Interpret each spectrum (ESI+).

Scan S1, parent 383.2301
110.071   100 = C5H8N3+
363.177   52
155.092   38 = C6H11N4O+
315.154   34
266.125   28 = C13H18N2O4+•
229.155   27 = C11H21N2O3+
217.118   26 = C9H17N2O4+
383.231   26 = C18H31N4O5+ precursor
84.045   19 = C4H6NO+
296.161   18
259.136   17
363.680   16
101.071   16 = C4H9N2O+
251.150   13 = C12H19N4O2+
235.118   13 = C11H15N4O2+
86.096   13 = C5H12N+
269.160   12 = C12H21N4O3+
286.178   10
300.145   10
199.108   9 = C9H15N2O3+
166.061   9 = C7H8N3O2+
249.101   9
Annotation: Ion C18H31N4O5+, likely [M+H]+ of C18H30N4O5; structure open. This scan alone may not settle the call. (p = 0.83). Observed at 117 s.
Possible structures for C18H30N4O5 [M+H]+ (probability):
- CC(C)CC(NC(=O)C1CCCN1C(=O)CNC(=O)C1CCCN1)C(=O)O (in silico): 0.07
- CCC(C)C(NC(=O)C1CCCN1C(=O)CNC(=O)C1CCCN1)C(=O)O (in silico): 0.06
- other: 0.87

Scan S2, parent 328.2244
116.071   100 = C5H10NO2+
185.165   76 = C10H21N2O+
213.161   44 = C11H21N2O2+
86.096   30 = C5H12N+
229.156   15 = C11H21N2O3+ (loss of C5H9NO)
186.169   8
214.162   5
117.073   5
Annotation: Tentatively Ile-Val-Pro, CCC(C)C(N)C(=O)NC(C(=O)N1CCCC1C(=O)O)C(C)C or a related isomer (C16H29N3O4, [M+H]+). (p = 0.52). Observed at 120 s.
Possible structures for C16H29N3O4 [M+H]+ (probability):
- Val-Leu-Pro, CC(C)CC(NC(=O)C(N)C(C)C)C(=O)N1CCCC1C(=O)O: 0.29
- Val-Ile-Pro, CCC(C)C(NC(=O)C(N)C(C)C)C(=O)N1CCCC1C(=O)O: 0.14
- Ile-Val-Pro, CCC(C)C(N)C(=O)NC(C(=O)N1CCCC1C(=O)O)C(C)C: 0.06
- Leu-Val-Pro, CC(C)CC(N)C(=O)NC(C(=O)N1CCCC1C(=O)O)C(C)C: 0.05
- other: 0.46

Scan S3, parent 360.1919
213.122   100 = C10H17N2O3+
245.128   70 = C14H17N2O2+
120.082   64 = C8H10N+
217.135   50 = C13H17N2O+
272.135   34
188.093   31 = C11H12N2O+•
360.193   30 = C19H26N3O4+ precursor
209.091   24 = C10H13N2O3+
181.095   23 = C9H13N2O2+
116.072   23 = C5H10NO2+
315.178   19
202.091   16
106.048   14
183.129   11
213.085   11
110.070   11
200.148   11
150.058   10
246.133   9
104.055   8
148.063   8
98.060   7 = C5H8NO+
Annotation: Ion C19H26N3O4+, likely [M+H]+ of C19H25N3O4; structure open. (p = 0.82). Observed at 118 s.
Possible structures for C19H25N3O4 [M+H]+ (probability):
- Phe-Pro-Pro, NC(Cc1ccccc1)C(=O)N1CCCC1C(=O)N1CCCC1C(=O)O: 0.38
- Pro-Phe-Pro, O=C(NC(Cc1ccccc1)C(=O)N1CCCC1C(=O)O)C1CCCN1: 0.17
- other: 0.45

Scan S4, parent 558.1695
120.080   100 = C8H10N+
558.171   86 = C22H32N5O8S2+ precursor
540.157   52 = C22H30N5O7S2+ (loss of H2O)
530.173   38 = C21H32N5O7S2+ (loss of CO)
411.097   36
221.130   34
269.095   33
290.081   32
393.089   29
195.024   20
122.026   19 = C3H8NO2S+
522.144   18 = C22H28N5O6S2+ (loss of 2 H2O)
129.102   17 = C6H13N2O+
439.109   16
258.107   15
457.171   15
541.159   15
495.138   15 = C21H27N4O6S2+ (loss of CH5NO2)
249.125   15
310.053   14
129.069   14 = C10H9+
240.098   13 = C10H14N3O4+
Annotation: Ion C22H32N5O8S2+, likely [M+H]+ of C22H31N5O8S2; structure open. (p = 0.84). Observed at 118 s.

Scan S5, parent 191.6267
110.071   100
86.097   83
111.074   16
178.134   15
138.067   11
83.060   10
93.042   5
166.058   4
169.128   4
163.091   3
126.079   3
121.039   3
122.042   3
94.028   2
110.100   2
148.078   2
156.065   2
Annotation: No confident match or formula. Observed at 116 s.

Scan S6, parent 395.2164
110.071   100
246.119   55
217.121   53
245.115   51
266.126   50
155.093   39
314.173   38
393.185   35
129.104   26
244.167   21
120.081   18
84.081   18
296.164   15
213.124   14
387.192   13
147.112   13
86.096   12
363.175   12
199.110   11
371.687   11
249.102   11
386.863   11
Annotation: Formula candidates: C19H28N6NaO2+ 0.37. Low-mass fragments fit 147.112 C6H15N2O2+, 120.081 C8H10N+, 86.096 C5H12N+, 84.081 C5H10N+. Often a marker: 120.081 (phenylalanine immonium), 84.081 (lysine or pipecolate immonium); isomers are possible. Observed at 117 s.

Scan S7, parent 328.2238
116.070   100 = C5H10NO2+
185.165   76 = C10H21N2O+
213.161   47 = C11H21N2O2+
86.096   29 = C5H12N+
229.155   14 = C11H21N2O3+ (loss of C5H9NO)
186.169   7
214.164   5
117.074   4
Annotation: Tentatively Ile-Val-Pro, CCC(C)C(N)C(=O)NC(C(=O)N1CCCC1C(=O)O)C(C)C or a related isomer (C16H29N3O4, [M+H]+). (p = 0.52). Observed at 121 s.
Possible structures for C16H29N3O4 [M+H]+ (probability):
- Val-Leu-Pro, CC(C)CC(NC(=O)C(N)C(C)C)C(=O)N1CCCC1C(=O)O: 0.29
- Val-Ile-Pro, CCC(C)C(NC(=O)C(N)C(C)C)C(=O)N1CCCC1C(=O)O: 0.14
- Ile-Val-Pro, CCC(C)C(N)C(=O)NC(C(=O)N1CCCC1C(=O)O)C(C)C: 0.06
- Leu-Val-Pro, CC(C)CC(N)C(=O)NC(C(=O)N1CCCC1C(=O)O)C(C)C: 0.05
- other: 0.46

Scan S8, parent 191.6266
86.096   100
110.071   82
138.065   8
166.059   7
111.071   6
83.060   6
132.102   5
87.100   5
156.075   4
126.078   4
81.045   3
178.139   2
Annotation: No annotation. Observed at 117 s.

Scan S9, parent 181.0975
181.098   100 = C9H13N2O2+ precursor
125.071   32 = C6H9N2O+ (loss of C3H4O)
153.103   14 = C8H13N2O+ (loss of CO)
153.137   7
164.073   4
153.070   3
138.072   3
83.071   3
156.062   3
132.043   2 = C8H6NO+ (loss of CH7NO)
114.935   2
147.055   2 = C8H7N2O+ (loss of CH6O)
141.976   2
97.075   2
141.127   2
154.061   2
90.946   2
113.075   2
154.105   2
84.960   1
121.042   1
127.121   1
Annotation: Ion formula probably C9H13N2O2+. Possibly formed in the source. (p = 0.84). Observed at 110 s.

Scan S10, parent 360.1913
213.124   100 = C10H17N2O3+
120.081   69 = C8H10N+
272.137   58 = C15H18N3O2+ (loss of C4H8O2)
217.134   54 = C13H17N2O+
315.179   39
360.191   38 = C19H26N3O4+ precursor
245.129   38 = C14H17N2O2+
106.049   36 = C3H8NO3+
116.072   27
188.093   23 = C11H12N2O+•
181.096   18 = C9H13N2O2+
150.057   17
293.162   16 = C16H23NO4+•
183.149   15 = C10H19N2O+
246.133   13
110.072   13 = C5H8N3+
86.096   12 = C5H12N+
213.089   12 = C12H11N3O+•
209.092   11 = C10H13N2O3+
358.214   11
84.082   10 = C5H10N+
112.086   10 = C5H10N3+
Annotation: Ion formula probably C19H26N3O4+. (p = 0.60). Observed at 120 s.
Possible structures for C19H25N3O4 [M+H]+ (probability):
- Phe-Pro-Pro, NC(Cc1ccccc1)C(=O)N1CCCC1C(=O)N1CCCC1C(=O)O: 0.37
- Pro-Phe-Pro, O=C(NC(Cc1ccccc1)C(=O)N1CCCC1C(=O)O)C1CCCN1: 0.11
- other: 0.52

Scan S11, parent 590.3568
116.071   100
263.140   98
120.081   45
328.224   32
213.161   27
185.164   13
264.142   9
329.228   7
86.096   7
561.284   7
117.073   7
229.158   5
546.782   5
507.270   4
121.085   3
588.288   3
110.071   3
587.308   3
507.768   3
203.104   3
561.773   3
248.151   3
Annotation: Low-mass fragments fit 120.081 C8H10N+, 116.071 C5H10NO2+, 86.096 C5H12N+. Often a marker: 120.081 (phenylalanine immonium); isomers are possible. Observed at 120 s.

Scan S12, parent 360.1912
213.124   100 = C10H17N2O3+
245.128   67 = C14H17N2O2+
120.080   54 = C8H10N+
217.132   51 = C13H17N2O+
360.196   25
116.070   20 = C5H10NO2+
170.063   20
218.133   12
86.098   11
246.126   11 = C18H16N+
129.102   10 = C6H13N2O+
110.073   8
84.079   8
147.113   8 = C6H15N2O2+
197.126   8
169.082   7
181.092   7
272.136   6
195.146   6
106.052   6
183.112   5 = C9H15N2O2+
175.120   5
Annotation: Ion C19H26N3O4+, likely [M+H]+ of C19H25N3O4; structure open. (p = 0.82). Observed at 115 s.
Possible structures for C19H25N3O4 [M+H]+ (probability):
- Phe-Pro-Pro, NC(Cc1ccccc1)C(=O)N1CCCC1C(=O)N1CCCC1C(=O)O: 0.38
- Pro-Phe-Pro, O=C(NC(Cc1ccccc1)C(=O)N1CCCC1C(=O)O)C1CCCN1: 0.16
- other: 0.46

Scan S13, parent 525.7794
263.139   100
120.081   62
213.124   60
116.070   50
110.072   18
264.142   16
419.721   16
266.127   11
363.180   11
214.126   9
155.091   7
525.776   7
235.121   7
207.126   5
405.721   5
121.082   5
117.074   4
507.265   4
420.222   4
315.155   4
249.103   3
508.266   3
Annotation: Low-mass fragments fit 120.081 C8H10N+, 116.070 C5H10NO2+. Often a marker: 120.081 (phenylalanine immonium); isomers are possible. Observed at 119 s.

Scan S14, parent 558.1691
558.171   100 = C22H32N5O8S2+ precursor
120.080   85 = C8H10N+
540.157   46 = C22H30N5O7S2+ (loss of H2O)
530.174   45 = C21H32N5O7S2+ (loss of CO)
129.101   44 = C6H13N2O+
221.129   42 = C12H17N2O2+
411.103   36
240.098   25 = C10H14N3O4+
393.092   24
555.311   23
166.097   22 = C8H12N3O+
290.083   22
258.109   20
269.092   20
522.158   20
116.069   19
272.067   18
146.093   18
541.159   18
442.307   17
156.077   16 = C6H10N3O2+
350.179   15
Annotation: Ion C22H32N5O8S2+, likely [M+H]+ of C22H31N5O8S2; structure open. (p = 0.79). Observed at 119 s.

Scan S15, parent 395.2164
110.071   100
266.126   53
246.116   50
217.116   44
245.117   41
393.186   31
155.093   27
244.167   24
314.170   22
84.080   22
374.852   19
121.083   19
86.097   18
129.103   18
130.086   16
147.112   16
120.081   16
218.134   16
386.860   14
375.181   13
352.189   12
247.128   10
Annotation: Low-mass fragments fit 120.081 C8H10N+, 86.097 C5H12N+, 84.080 C5H10N+. Often a marker: 120.081 (phenylalanine immonium), 86.097 (leucine or isoleucine immonium), 84.080 (lysine or pipecolate immonium); isomers are possible. Observed at 116 s.

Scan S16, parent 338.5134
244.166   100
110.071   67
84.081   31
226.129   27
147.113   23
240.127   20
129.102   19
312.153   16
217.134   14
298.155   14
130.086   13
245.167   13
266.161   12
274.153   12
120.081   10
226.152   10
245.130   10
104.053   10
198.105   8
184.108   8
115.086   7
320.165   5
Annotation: Low-mass fragments fit 120.081 C8H10N+, 115.086 C5H11N2O+, 84.081 C5H10N+. Often a marker: 84.081 (lysine or pipecolate immonium); isomers are possible. Observed at 112 s.

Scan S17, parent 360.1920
213.123   100 = C10H17N2O3+
120.081   50 = C8H10N+
217.134   47 = C13H17N2O+
245.129   46 = C14H17N2O2+
360.191   25 = C19H26N3O4+ precursor
170.059   21 = C11H8NO+
116.071   15 = C5H10NO2+
84.079   11
358.211   9
218.143   9
86.097   9 = C5H12N+
188.088   8
214.125   7
110.070   7 = C5H8N3+
121.083   7
84.044   6 = C4H6NO+
129.100   6
209.098   5
156.076   5 = C6H10N3O2+
231.170   5
197.127   5 = C10H17N2O2+
244.168   5 = C16H22NO+
Annotation: Tentatively Phe-Pro-Pro, NC(Cc1ccccc1)C(=O)N1CCCC1C(=O)N1CCCC1C(=O)O or a related isomer (C19H25N3O4, [M+H]+). (p = 0.70). Observed at 116 s.
Possible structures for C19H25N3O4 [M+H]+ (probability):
- Phe-Pro-Pro, NC(Cc1ccccc1)C(=O)N1CCCC1C(=O)N1CCCC1C(=O)O: 0.70
- other: 0.30

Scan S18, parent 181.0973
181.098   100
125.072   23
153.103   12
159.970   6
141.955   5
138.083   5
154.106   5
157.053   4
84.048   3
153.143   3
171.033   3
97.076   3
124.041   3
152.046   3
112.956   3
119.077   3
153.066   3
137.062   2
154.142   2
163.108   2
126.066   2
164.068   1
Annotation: Ion formula probably C9H13N2O2+. Possibly formed in the source. Observed at 112 s.

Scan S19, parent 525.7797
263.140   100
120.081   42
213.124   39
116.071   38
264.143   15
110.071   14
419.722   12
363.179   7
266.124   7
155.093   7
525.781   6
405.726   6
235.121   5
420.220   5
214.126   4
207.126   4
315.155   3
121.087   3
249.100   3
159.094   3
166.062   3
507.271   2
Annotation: Low-mass fragments fit 120.081 C8H10N+, 116.071 C5H10NO2+. Often a marker: 120.081 (phenylalanine immonium); isomers are possible. Observed at 120 s.

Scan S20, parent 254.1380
120.081   100 = C8H10N+
84.081   89 = C5H10N+
110.072   76
86.098   23
167.082   19
121.081   19
127.041   17 = C9H5N+•
195.110   17
207.171   17
130.085   13
233.134   13
103.053   13
104.057   12
240.134   12
201.114   11 = C13H15NO+•
109.079   11
222.106   11
147.064   11 = C6H11O4+
182.106   10
183.148   10
184.004   10
84.045   9 = C4H6NO+
Annotation: Ion formula probably C13H20NO4+. (p = 0.60). Observed at 120 s.

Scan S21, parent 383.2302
110.071   100 = C5H8N3+
363.178   85
315.154   45
155.091   38 = C6H11N4O+
266.126   37 = C16H16N3O+
363.679   34
101.071   32 = C4H9N2O+
229.154   32 = C11H21N2O3+
217.119   29 = C9H17N2O4+
383.231   28 = C18H31N4O5+ precursor
269.159   21 = C12H21N4O3+
259.136   20
84.044   19 = C4H6NO+
251.150   18 = C12H19N4O2+
296.161   17 = C14H22N3O4+ (loss of C4H9NO)
286.177   16
183.149   14 = C10H19N2O+
166.061   14 = C7H8N3O2+
235.118   13 = C11H15N4O2+
86.096   13 = C5H12N+
237.125   13 = C12H17N2O3+
314.171   11 = C14H24N3O5+ (loss of C4H7N)
Annotation: Ion C18H31N4O5+, likely [M+H]+ of C18H30N4O5; structure open. This scan alone may not settle the call. (p = 0.78). Observed at 117 s.
Possible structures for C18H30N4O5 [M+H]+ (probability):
- CC(C)CC(NC(=O)C1CCCN1C(=O)CNC(=O)C1CCCN1)C(=O)O (in silico): 0.06
- CCC(C)C(NC(=O)C1CCCN1C(=O)CNC(=O)C1CCCN1)C(=O)O (in silico): 0.06
- other: 0.88

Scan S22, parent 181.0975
181.098   100 = C9H13N2O2+ precursor
125.070   32 = C6H9N2O+ (loss of C3H4O)
153.103   14
153.138   4
141.957   4
139.963   2
84.041   2
86.097   2
158.098   1
114.089   1
129.102   1
111.962   1
153.067   1
164.071   1
126.079   1
138.069   1
159.969   1
Annotation: The ion is C9H13N2O2+. This scan alone may not settle the call. (p = 0.92). Observed at 111 s.

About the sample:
Organism listed for the study: Homo sapiens
MS platform: maXis
Study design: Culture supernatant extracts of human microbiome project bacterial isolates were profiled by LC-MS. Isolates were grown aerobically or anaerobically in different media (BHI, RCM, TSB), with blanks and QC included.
Medium: tryptic soy broth
Strain: Bacteroides fragilis CL07T12C05
Method: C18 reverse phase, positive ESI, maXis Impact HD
Setting: anaerobic
Extract: SPE, 100% methanol elution
Material: culture supernatant
Dataset: HMP cultures full set
